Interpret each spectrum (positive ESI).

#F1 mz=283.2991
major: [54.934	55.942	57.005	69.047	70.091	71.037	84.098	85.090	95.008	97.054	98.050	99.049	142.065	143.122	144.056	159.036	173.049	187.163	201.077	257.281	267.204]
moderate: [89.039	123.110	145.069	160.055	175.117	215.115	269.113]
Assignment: The ion is C19H39O+. A better scan would help confirm this. Some main peaks are unassigned, so the spectrum may be mixed. Elutes at 1304 s.

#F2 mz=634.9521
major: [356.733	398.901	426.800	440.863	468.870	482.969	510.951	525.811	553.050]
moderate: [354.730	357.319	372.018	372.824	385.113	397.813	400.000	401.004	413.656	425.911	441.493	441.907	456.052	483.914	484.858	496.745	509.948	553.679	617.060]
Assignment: Likely inorganic or metal-containing ion. Elutes at 1304 s.

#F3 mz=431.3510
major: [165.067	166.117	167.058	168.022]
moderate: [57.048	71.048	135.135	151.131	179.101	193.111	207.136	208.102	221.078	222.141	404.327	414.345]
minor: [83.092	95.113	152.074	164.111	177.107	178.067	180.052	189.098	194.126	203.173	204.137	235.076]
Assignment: Tentative composition C28H47O3+. A better scan would help confirm this. Some main peaks are unassigned, so the spectrum may be mixed. Elutes at 1306 s.

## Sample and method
Organism: Homo sapiens
Acquired on: Orbitrap Eclipse
Preparation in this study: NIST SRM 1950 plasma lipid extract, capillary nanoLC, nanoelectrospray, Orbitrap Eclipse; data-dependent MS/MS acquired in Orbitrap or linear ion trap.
Method: MS/MS in quadrupole linear ion trap
Material: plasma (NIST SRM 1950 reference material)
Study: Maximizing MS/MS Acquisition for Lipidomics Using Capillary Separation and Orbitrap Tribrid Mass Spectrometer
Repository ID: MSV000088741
